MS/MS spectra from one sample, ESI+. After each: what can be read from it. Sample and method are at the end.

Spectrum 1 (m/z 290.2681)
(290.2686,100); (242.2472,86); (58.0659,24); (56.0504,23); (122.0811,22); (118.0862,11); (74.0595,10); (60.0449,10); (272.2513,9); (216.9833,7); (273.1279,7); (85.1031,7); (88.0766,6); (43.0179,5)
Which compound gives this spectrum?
Likely formula C16H35NO3 ([M+H]+, ion C16H36NO3+). Likely class: Organonitrogen compounds. Observed at 0.2 min.
Assigned peaks: m/z 290.2686 C16H36NO3+ (precursor); m/z 242.2472 C15H32NO+ (CH4O2 lost); m/z 122.0811 C4H12NO3+; m/z 118.0862 C5H12NO2+; m/z 88.0766 C4H10NO+; m/z 74.0595 C3H8NO+; m/z 60.0449 C2H6NO+; m/z 58.0659 C3H8N+; m/z 56.0504 C3H6N+; m/z 43.0179 C2H3O+
Candidates for C16H35NO3 [M+H]+, with the chance of each: N,N-bis(2-hydroxyethyl)dodecan-1-amine oxide, CCCCCCCCCCCC[N+]([O-])(CCO)CCO (0.49); not listed (0.51)

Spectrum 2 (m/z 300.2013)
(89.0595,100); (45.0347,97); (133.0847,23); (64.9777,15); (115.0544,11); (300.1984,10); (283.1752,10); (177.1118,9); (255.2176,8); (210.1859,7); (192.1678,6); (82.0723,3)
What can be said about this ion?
[M+NH4]+ of C12H26O7, probably Hexaethylene glycol, OCCOCCOCCOCCOCCOCCO. Observed at 0.3 min.
Assigned peaks: m/z 300.1984 C12H30NO7+ (precursor); m/z 283.1752 C12H27O7+ (NH3 lost); m/z 133.0847 C6H13O3+ from *CCOCCOCCO; m/z 115.0544 C9H7+; m/z 89.0595 C4H9O2+ from *CCOCCO; m/z 45.0347 C2H5O+
Candidates for C12H26O7 [M+NH4]+, with the chance of each: Hexaethylene glycol, OCCOCCOCCOCCOCCOCCO (0.90); not listed (0.10)

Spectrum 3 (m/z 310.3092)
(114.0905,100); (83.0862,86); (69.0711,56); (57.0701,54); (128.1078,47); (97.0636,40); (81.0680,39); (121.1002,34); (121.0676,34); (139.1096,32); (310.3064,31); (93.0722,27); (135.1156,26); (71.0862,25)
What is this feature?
A weak lead: FA 20:1 amide, C20H39NO, [M+H]+. Observed at 0.5 min.
Assigned peaks: m/z 135.1156 C10H15+; m/z 128.1078 C7H14NO+; m/z 121.1002 C9H13+; m/z 114.0905 C6H12NO+; m/z 97.0636 C6H9O+; m/z 83.0862 C6H11+; m/z 71.0862 C5H11+; m/z 69.0711 C5H9+; m/z 57.0701 C4H9+

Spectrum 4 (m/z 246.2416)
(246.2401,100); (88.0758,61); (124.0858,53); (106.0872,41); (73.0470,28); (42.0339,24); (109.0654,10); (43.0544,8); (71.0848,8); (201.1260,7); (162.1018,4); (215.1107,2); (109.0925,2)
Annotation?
By mass alone: 88.0758 C4H10NO+, 71.0848 C5H11+, 43.0544 C3H7+, 42.0339 C2H4N+. Observed at 0.5 min.

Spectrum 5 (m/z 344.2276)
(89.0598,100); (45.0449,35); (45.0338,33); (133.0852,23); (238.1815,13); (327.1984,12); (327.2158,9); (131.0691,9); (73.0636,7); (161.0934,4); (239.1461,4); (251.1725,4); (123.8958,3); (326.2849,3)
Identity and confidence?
Best ion formula, uncertain: C14H34NO8+. The call may need more than this one scan. Observed at 0.6 min.
Assigned peaks: m/z 133.0852 C6H13O3+; m/z 131.0691 C6H11O3+; m/z 89.0598 C4H9O2+; m/z 73.0636 C4H9O+; m/z 45.0338 C2H5O+
Candidates for C14H30O8 [M+NH4]+, with the chance of each: heptaethylene glycol, OCCOCCOCCOCCOCCOCCOCCO (0.51); not listed (0.49)

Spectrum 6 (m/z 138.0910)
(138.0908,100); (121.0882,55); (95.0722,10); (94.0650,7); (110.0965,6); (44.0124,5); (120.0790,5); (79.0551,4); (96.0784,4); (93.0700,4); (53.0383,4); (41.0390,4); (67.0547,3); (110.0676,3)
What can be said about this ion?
Likely formula C8H11NO ([M+H]+, ion C8H12NO+). Observed at 0.7 min.
Assigned peaks: m/z 138.0908 C8H12NO+ (precursor); m/z 121.0882 C8H11N+•; m/z 110.0965 C7H12N+ (CO lost); m/z 94.0650 C6H8N+ (C2H4O lost); m/z 93.0700 C7H9+ (CH3NO lost); m/z 79.0551 C6H7+ (C2H5NO lost); m/z 67.0547 C5H7+ (C3H5NO lost); m/z 53.0383 C4H5+ (C4H7NO lost); m/z 44.0124 CH2NO+ (C7H10 lost); m/z 41.0390 C3H5+ (C5H7NO lost)
Candidates, with the chance of each: 2,4,6-Trimethylpyridine 1-oxide, Cc1cc(C)[n+]([O-])c(C)c1 as [M+H]+ (0.25); 1-hydroxy-2,4,5-trimethylpyridin-1-ium, Cc1cc(C)[n+](O)cc1C as [M]+ (0.13); 1-hydroxy-2,3,6-trimethylpyridin-1-ium, Cc1ccc(C)[n+](O)c1C as [M]+ (0.09); 1-hydroxy-2,3,4-trimethylpyridin-1-ium, Cc1cc[n+](O)c(C)c1C as [M]+ (0.07); 2,3,5-trimethyl-1-oxidopyridin-1-ium, Cc1cc(C)c(C)[n+]([O-])c1 as [M+H]+ (0.04); not listed (0.42)

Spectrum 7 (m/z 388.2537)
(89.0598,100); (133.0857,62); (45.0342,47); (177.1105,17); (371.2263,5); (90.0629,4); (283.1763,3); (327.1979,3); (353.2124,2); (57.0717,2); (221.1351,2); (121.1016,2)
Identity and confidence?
[M+NH4]+ of C16H34O9, probably Octaethylene glycol, OCCOCCOCCOCCOCCOCCOCCOCCO. Likely class: Organooxygen compounds. Observed at 1.4 min.
Assigned peaks: m/z 371.2263 C16H35O9+ (NH3 lost); m/z 133.0857 C6H13O3+ from *CCOCCOCCO; m/z 89.0598 C4H9O2+ from *CCOCCO; m/z 45.0342 C2H5O+
Candidates for C16H34O9 [M+NH4]+, with the chance of each: Octaethylene glycol, OCCOCCOCCOCCOCCOCCOCCOCCO (0.85); not listed (0.15)

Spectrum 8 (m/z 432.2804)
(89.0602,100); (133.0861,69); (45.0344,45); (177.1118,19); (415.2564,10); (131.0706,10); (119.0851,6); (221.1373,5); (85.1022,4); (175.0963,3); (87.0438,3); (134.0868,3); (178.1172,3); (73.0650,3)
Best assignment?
[M+NH4]+ of C18H38O10, probably Nonaethylene glycol, OCCOCCOCCOCCOCCOCCOCCOCCOCCO. Likely class: Organooxygen compounds. Observed at 1.4 min.
Assigned peaks: m/z 415.2564 C18H39O10+ (NH3 lost); m/z 221.1373 C10H21O5+ from *CCOCCOCCOCCOCCO; m/z 177.1118 C8H17O4+ from *CCOCCOCCOCCO; m/z 133.0861 C6H13O3+ from *CCOCCOCCO; m/z 131.0706 C6H11O3+; m/z 119.0851 C9H11+; m/z 89.0602 C4H9O2+ from *CCOCCO; m/z 85.1022 C6H13+; m/z 45.0344 C2H5O+
Candidates for C18H38O10 [M+NH4]+, with the chance of each: Nonaethylene glycol, OCCOCCOCCOCCOCCOCCOCCOCCOCCO (0.84); not listed (0.16)

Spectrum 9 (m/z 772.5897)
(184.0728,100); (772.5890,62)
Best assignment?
Best ion formula, uncertain: C43H83NO8P+. Likely class: Glycerophospholipids. Observed at 2.1 min.
Assigned peaks: m/z 772.5890 C43H83NO8P+ (precursor); m/z 184.0728 C5H15NO4P+

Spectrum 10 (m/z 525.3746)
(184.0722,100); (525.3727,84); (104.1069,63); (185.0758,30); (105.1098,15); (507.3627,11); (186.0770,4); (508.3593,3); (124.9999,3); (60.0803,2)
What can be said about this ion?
Precursor loses H2O to 507.3627. By mass alone: 104.1069 C5H14NO+. Observed at 2.2 min.

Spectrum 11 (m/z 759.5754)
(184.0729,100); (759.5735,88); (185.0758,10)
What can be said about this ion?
Likely the lipid PC 34:2 (C42H80NO8P, [M+H]+). The selected precursor is its M+1 isotope peak. Observed at 3.1 min.

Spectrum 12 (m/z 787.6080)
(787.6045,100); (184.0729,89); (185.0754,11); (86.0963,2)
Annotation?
Composition C44H85NO8P+; not identified further. Likely class: Glycerophospholipids. The selected precursor is its M+1 isotope peak. Observed at 3.3 min.

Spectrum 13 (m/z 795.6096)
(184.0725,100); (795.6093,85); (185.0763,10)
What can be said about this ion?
Likely the lipid PC O-38:5 (C46H84NO7P, [M+H]+). The selected precursor is its M+1 isotope peak. Observed at 3.5 min.

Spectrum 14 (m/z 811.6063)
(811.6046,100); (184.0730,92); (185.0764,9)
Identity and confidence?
Likely the lipid PC 38:4 (C46H84NO8P, [M+H]+). The selected precursor is its M+1 isotope peak. Observed at 3.7 min.

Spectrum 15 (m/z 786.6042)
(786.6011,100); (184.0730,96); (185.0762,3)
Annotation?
Best ion formula, uncertain: C44H85NO8P+. A better scan would help confirm this. Observed at 3.9 min.
Assigned peaks: m/z 786.6011 C44H85NO8P+ (precursor); m/z 184.0730 C5H15NO4P+

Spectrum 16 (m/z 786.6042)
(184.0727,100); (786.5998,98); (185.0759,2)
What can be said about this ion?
Best ion formula, uncertain: C44H85NO8P+. Likely class: Glycerophospholipids. A better scan would help confirm this. Observed at 4.5 min.
Assigned peaks: m/z 786.5998 C44H85NO8P+ (precursor); m/z 184.0727 C5H15NO4P+

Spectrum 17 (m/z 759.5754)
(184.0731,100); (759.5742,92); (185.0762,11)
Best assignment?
Likely the lipid PC 34:2 (C42H80NO8P, [M+H]+). The selected precursor is its M+1 isotope peak. Observed at 4.6 min.

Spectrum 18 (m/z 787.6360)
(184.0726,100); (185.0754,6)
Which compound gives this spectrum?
Best ion formula, uncertain: C44H88N2O7P+. Observed at 4.9 min.
Assigned peaks: m/z 184.0726 C5H15NO4P+

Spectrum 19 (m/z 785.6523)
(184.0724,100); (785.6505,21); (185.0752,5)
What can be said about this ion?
Likely the lipid SM 40:2;O2 (C45H89N2O6P, [M+H]+). Observed at 5.0 min.
Assigned peaks: m/z 785.6505 C45H90N2O6P+ (precursor); m/z 184.0724 C5H15NO4P+

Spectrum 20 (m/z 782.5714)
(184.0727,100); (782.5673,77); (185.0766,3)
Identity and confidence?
Likely formula C44H80NO8P ([M+H]+, ion C44H81NO8P+). Likely class: Glycerophospholipids. Observed at 5.0 min.
Assigned peaks: m/z 782.5673 C44H81NO8P+ (precursor); m/z 184.0727 C5H15NO4P+

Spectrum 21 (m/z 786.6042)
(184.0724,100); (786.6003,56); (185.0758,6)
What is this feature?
Best ion formula, uncertain: C44H85NO8P+. A better scan would help confirm this. Observed at 5.2 min.
Assigned peaks: m/z 786.6003 C44H85NO8P+ (precursor); m/z 184.0724 C5H15NO4P+

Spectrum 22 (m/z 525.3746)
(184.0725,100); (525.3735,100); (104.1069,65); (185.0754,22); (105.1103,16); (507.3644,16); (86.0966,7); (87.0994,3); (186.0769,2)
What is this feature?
Precursor loses H2O to 507.3644. By mass alone: 104.1069 C5H14NO+, 86.0966 C5H12N+. Observed at 5.3 min.

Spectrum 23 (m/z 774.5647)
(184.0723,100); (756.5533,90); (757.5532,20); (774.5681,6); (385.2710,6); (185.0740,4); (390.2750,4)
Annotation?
Likely formula C42H80NO9P ([M+H]+, ion C42H81NO9P+). Likely class: Glycerophospholipids. Observed at 5.4 min.
Assigned peaks: m/z 774.5681 C42H81NO9P+ (precursor); m/z 756.5533 C42H79NO8P+ (H2O lost); m/z 184.0723 C5H15NO4P+

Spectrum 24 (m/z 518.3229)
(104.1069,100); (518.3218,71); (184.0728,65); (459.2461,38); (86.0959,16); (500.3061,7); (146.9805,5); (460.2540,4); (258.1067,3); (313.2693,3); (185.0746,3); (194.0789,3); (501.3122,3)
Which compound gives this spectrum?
Likely formula C26H48NO7P ([M+H]+, ion C26H49NO7P+). Likely class: Glycerophospholipids. Observed at 6.7 min.
Assigned peaks: m/z 518.3218 C26H49NO7P+ (precursor); m/z 184.0728 C5H15NO4P+; m/z 104.1069 C5H14NO+; m/z 86.0959 C5H12N+

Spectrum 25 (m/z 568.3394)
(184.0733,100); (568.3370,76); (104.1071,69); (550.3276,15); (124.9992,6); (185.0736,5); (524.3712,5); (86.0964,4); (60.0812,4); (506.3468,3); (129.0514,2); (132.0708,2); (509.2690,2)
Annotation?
Likely formula C30H50NO7P ([M+H]+, ion C30H51NO7P+). Likely class: Glycerophospholipids. Observed at 8.6 min.
Assigned peaks: m/z 568.3370 C30H51NO7P+ (precursor); m/z 550.3276 C30H49NO6P+ (H2O lost); m/z 184.0733 C5H15NO4P+; m/z 124.9992 C2H6O4P+; m/z 104.1071 C5H14NO+; m/z 86.0964 C5H12N+; m/z 60.0812 C3H10N+

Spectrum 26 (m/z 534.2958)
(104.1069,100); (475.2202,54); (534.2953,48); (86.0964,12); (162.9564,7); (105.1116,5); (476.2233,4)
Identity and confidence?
Likely the lipid LPC 16:0 (C24H50NO7P, [M+K]+). Observed at 9.7 min.
Assigned peaks: m/z 534.2953 C24H50KNO7P+ (precursor); m/z 475.2202 C21H41KO7P+ (C3H9N lost); m/z 162.9564 C2H5KO4P+; m/z 104.1069 C5H14NO+; m/z 86.0964 C5H12N+

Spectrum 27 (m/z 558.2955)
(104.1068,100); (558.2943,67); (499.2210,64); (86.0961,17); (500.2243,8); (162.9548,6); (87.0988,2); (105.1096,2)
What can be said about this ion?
A weak lead: LPC 18:2, C26H50NO7P, [M+K]+. Observed at 9.8 min.
Assigned peaks: m/z 558.2943 C26H50KNO7P+ (precursor); m/z 499.2210 C23H41KO7P+ (C3H9N lost); m/z 162.9548 C2H5KO4P+; m/z 104.1068 C5H14NO+; m/z 86.0961 C5H12N+

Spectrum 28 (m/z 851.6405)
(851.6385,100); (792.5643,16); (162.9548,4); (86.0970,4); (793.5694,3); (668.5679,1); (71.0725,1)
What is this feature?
Precursor loses C3H9N to 792.5643. By mass alone: 86.0970 C5H12N+. Observed at 9.8 min.

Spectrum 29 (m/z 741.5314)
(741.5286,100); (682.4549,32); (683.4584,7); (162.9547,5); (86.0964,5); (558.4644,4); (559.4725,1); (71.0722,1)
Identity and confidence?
Precursor loses C3H9N to 682.4549. By mass alone: 86.0964 C5H12N+. Observed at 9.9 min.

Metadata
Source: Homo sapiens
Instrument: 6545 Q-TOF LC/MS
Dataset: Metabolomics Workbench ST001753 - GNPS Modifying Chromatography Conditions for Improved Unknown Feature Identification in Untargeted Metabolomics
Keywords: GNPS
